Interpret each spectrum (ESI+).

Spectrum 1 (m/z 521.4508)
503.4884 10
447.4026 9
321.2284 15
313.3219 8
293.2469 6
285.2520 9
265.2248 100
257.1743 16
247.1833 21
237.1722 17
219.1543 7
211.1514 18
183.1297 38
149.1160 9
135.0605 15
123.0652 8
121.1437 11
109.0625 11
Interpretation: The ion is C33H61O4+. This scan alone may not settle the call. Some main peaks are unassigned, so the spectrum may be mixed. Elutes at 4085 s.

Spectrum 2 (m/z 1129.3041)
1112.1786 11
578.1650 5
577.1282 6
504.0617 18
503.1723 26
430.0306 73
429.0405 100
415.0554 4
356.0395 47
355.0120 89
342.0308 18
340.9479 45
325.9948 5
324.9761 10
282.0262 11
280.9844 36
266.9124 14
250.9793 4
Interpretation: Likely siloxane background ion. This scan alone may not settle the call. Elutes at 4087 s.

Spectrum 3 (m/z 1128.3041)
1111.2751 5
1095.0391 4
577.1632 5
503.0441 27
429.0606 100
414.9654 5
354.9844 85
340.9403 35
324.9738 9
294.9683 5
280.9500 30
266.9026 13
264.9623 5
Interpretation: Likely siloxane background ion. This scan alone may not settle the call. Elutes at 4087 s.

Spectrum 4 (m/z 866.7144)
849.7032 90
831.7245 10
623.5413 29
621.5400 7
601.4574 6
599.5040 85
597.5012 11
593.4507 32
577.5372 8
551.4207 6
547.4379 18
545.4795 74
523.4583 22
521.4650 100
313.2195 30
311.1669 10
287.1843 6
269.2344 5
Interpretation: Main product ions: 621.5400 C39H73O5+, 593.4507 C39H61O4+, 287.1843 C15H27O5+. Tentative composition C55H96NO6+. Elutes at 4090 s.

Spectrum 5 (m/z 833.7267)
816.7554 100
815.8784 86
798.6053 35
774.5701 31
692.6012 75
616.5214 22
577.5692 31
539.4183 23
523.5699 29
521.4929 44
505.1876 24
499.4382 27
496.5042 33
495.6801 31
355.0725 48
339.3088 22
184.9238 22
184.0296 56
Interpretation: Tentative composition C51H97N2O6+. Another ion of the same compound would help confirm this. Elutes at 4090 s.

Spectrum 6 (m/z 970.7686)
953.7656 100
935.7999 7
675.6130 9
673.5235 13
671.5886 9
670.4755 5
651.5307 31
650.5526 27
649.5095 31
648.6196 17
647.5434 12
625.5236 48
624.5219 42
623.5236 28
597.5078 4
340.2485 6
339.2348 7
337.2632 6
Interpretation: Tentative composition C63H102NO6+. What was isolated is the M+2 isotope of that ion. Elutes at 4091 s.

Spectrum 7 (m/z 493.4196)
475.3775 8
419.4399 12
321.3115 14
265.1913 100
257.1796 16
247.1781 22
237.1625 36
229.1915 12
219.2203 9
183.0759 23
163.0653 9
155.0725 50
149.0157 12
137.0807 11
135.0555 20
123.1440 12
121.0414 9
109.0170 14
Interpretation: The ion is C31H57O4+. This scan alone may not settle the call. Some main peaks are unassigned, so the spectrum may be mixed. Elutes at 4092 s.

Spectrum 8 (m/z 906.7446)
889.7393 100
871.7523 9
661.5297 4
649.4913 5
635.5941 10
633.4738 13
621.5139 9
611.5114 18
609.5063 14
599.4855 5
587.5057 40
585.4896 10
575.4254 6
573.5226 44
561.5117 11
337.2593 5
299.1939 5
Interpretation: Fragments: 635.5941 C41H79O4+, 609.5063 C37H69O6+, 575.4254 C35H59O6+. Tentative composition C58H100NO6+. Elutes at 4092 s.

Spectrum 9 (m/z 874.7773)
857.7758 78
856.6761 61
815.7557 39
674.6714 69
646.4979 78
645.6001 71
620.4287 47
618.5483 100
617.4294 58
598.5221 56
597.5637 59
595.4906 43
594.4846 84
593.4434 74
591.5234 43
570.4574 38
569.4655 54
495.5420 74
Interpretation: Main product ions: 645.6001 C39H81O6+, 595.4906 C36H67O6+. Tentative composition C55H104NO6+. Elutes at 4093 s.

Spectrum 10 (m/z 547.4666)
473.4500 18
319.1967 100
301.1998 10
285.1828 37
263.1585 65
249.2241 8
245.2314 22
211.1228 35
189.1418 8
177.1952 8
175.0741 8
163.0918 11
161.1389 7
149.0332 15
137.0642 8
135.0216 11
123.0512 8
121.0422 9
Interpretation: The ion is C35H63O4+. This scan alone may not settle the call. Some main peaks are unassigned, so the spectrum may be mixed. Elutes at 4095 s.

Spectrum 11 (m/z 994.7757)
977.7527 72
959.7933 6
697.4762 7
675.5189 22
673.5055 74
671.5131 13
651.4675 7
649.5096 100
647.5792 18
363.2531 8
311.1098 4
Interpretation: Neutral losses: NH3 to 977.7527. Fragment formulas: 977.7527 C65H101O6+, 697.4762 C46H65O5+. Tentative composition C65H104NO6+. Elutes at 4097 s.

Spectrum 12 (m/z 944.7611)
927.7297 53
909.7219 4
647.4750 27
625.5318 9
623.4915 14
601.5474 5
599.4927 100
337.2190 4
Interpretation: The ion is C61H102NO6+. Elutes at 4099 s.

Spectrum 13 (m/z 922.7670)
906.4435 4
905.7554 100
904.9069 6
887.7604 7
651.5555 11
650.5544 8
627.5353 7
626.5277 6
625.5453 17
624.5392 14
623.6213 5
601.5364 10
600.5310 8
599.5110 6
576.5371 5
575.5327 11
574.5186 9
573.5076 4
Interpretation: Tentative composition C59H102NO6+. What was isolated is the M+2 isotope of that ion. Elutes at 4105 s.

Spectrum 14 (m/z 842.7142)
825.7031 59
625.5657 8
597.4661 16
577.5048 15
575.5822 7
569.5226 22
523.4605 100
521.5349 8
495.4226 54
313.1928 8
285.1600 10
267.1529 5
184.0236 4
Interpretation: Main product ions: 313.1928 C24H25+, 184.0236 C7H6NO5+. Tentative composition C53H96NO6+. Elutes at 4111 s.

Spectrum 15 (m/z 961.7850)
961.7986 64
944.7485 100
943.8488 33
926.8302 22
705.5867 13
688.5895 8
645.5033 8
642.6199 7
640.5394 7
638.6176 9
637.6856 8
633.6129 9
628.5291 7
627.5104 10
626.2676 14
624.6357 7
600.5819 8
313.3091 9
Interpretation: Tentative composition C61H105N2O6+. Another ion of the same compound would help confirm this. Elutes at 4112 s.

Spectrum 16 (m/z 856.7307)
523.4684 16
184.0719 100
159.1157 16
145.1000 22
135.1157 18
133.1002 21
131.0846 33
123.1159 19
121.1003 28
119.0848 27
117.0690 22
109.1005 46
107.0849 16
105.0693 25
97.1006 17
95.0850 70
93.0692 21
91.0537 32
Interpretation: By mass alone: 131.0846 C10H11+, 121.1003 C9H13+, 109.1005 C8H13+, 95.0850 C7H11+, 91.0537 C7H7+. Elutes at 4114 s.

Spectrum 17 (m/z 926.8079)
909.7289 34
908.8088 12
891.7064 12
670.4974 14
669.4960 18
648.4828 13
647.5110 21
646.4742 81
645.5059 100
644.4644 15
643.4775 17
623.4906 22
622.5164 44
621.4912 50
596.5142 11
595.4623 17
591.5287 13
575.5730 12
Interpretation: Main product ions: 645.5059 C40H69O6+, 591.5287 C38H71O4+, 575.5730 C39H75O2+. The ion is C59H108NO6+. Elutes at 4115 s.

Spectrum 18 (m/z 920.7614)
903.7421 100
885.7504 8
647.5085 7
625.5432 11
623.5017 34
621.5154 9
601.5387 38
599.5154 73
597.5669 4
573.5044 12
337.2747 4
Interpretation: Fragments: 623.5017 C41H67O4+, 599.5154 C43H67O+. The ion is C59H102NO6+. Elutes at 4116 s.

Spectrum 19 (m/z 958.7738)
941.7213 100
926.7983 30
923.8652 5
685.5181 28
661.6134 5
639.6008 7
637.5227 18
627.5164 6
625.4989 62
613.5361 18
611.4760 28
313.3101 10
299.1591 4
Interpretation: Tentative composition C62H104NO6+. This scan alone may not settle the call. Elutes at 4119 s.

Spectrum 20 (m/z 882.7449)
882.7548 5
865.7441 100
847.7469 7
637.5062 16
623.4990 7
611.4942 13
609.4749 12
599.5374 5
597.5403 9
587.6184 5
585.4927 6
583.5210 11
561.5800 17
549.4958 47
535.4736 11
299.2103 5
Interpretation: Tentative composition C56H100NO6+. Elutes at 4120 s.

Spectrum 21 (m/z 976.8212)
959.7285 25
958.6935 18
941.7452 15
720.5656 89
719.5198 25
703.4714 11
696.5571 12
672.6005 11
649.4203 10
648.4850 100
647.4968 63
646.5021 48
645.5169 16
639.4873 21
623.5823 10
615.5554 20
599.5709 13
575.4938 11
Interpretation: Main product ions: 647.4968 C43H67O4+, 646.5021 C39H68NO6+, 599.5709 C41H75O2+. Tentative composition C63H110NO6+. Elutes at 4120 s.

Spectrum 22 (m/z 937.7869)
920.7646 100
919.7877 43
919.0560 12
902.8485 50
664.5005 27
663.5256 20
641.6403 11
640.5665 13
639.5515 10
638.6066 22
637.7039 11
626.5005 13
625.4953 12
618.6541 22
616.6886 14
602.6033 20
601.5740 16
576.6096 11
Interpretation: Neutral losses: NH3 to 920.7646. Tentative composition C59H105N2O6+. Another ion of the same compound would help confirm this. Elutes at 4127 s.

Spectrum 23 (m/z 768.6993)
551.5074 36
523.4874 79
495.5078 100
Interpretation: Tentative composition C47H94NO6+. This scan alone may not settle the call. Some main peaks are unassigned, so the spectrum may be mixed. Elutes at 4134 s.

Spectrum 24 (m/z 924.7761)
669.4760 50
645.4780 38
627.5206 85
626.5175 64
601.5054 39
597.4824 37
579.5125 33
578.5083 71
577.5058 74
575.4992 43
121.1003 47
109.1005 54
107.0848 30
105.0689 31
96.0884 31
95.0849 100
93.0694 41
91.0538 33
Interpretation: By mass alone: 121.1003 C9H13+, 109.1005 C8H13+, 95.0849 C7H11+, 93.0694 C7H9+, 91.0538 C7H7+. Elutes at 4134 s.

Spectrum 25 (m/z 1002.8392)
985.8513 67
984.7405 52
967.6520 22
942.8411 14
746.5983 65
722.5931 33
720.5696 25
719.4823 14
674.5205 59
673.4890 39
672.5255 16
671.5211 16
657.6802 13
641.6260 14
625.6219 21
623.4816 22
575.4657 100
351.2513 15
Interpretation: Main product ions: 671.5211 C42H71O6+, 625.6219 C44H81O+. Tentative composition C65H112NO6+. Elutes at 4137 s.

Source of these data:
Source: Mus musculus
Study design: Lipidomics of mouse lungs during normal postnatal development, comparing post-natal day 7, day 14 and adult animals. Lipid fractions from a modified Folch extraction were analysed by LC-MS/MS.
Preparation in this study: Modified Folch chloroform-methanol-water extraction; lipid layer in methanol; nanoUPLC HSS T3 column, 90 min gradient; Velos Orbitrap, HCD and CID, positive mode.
Material: lung
Method: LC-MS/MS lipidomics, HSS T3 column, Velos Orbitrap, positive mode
Strain: C57BL/6J
Project: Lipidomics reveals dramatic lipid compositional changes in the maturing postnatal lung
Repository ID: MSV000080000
